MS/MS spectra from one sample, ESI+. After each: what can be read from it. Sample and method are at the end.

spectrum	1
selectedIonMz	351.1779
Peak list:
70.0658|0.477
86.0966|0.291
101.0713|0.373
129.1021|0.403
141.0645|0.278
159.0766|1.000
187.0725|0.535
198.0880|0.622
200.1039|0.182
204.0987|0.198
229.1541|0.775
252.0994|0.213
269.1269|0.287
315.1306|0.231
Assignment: Small ions: 159.0766 C6H11N2O3+, 101.0713 C4H9N2O+, 86.0966 C5H12N+, 70.0658 C4H8N+. Tentative formulas, best first: C15H23N6O4+ 0.12. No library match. RT 155 s.

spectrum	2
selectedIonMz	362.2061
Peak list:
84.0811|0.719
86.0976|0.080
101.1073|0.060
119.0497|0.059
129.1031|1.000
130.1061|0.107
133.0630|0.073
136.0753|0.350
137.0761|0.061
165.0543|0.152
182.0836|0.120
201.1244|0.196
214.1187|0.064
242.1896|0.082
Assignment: Small ions: 101.1073 C5H13N2+, 84.0811 C5H10N+. Formula: undetermined. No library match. RT 62 s.

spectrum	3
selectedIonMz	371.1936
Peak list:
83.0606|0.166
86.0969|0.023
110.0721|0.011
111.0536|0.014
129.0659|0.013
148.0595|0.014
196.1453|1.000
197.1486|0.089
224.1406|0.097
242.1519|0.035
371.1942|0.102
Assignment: Best ion formula, uncertain: C16H27N4O6+. RT 45 s.
Fragment ions: 371.1942 C16H27N4O6+ precursor; 224.1406 C11H18N3O2+; 196.1453 C10H18N3O+; 83.0606 C4H7N2+

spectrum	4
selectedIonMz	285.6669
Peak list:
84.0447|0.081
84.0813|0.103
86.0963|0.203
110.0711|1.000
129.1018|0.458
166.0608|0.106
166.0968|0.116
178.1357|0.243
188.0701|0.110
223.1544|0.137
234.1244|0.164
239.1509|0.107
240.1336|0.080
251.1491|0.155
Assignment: Small ions: 84.0813 C5H10N+, 84.0447 C4H6NO+. Formula: undetermined. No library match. RT 150 s.

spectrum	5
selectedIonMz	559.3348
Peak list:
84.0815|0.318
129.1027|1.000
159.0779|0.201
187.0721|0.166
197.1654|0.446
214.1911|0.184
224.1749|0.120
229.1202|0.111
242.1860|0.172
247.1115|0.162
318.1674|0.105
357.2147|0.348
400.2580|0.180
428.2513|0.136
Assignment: Small ions: 84.0815 C5H10N+. Tentative formulas, best first: C26H47N4O9+ 0.08. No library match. RT 158 s.

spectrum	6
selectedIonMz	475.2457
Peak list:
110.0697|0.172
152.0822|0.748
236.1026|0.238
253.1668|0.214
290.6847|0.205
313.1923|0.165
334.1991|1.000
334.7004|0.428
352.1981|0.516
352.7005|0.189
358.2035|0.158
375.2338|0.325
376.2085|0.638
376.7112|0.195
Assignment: Neutral losses: C6H10O5 to 313.1923. Formula: undetermined. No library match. RT 141 s.

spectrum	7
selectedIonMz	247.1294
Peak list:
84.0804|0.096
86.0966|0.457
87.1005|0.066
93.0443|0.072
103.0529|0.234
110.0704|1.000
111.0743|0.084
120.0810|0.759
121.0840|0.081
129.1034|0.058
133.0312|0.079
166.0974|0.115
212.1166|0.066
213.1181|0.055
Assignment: Best ion formula, uncertain: C10H19N2O5+. This spectrum alone may not be enough to confirm it. RT 22 s.

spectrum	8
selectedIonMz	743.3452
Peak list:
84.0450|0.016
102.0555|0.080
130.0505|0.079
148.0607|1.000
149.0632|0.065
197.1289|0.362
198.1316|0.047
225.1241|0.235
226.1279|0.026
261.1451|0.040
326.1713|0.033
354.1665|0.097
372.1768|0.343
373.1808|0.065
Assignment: Small ions: 130.0505 C5H8NO3+, 102.0555 C4H8NO2+. Formula: undetermined. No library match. RT 135 s.

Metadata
Organism or sample type: Homo sapiens
Mass spectrometer: maXis
Study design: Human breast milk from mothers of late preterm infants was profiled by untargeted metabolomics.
Preparation in this study: Milk extracted with ethanol; C18 reversed-phase UPLC on a Bruker maXis Impact, positive mode LC-MS/MS.
Run details: method: C18 RP-UPLC, positive mode, Bruker maXis Impact; extract: ethanol; material: breast milk; clinical group: healthy
Repository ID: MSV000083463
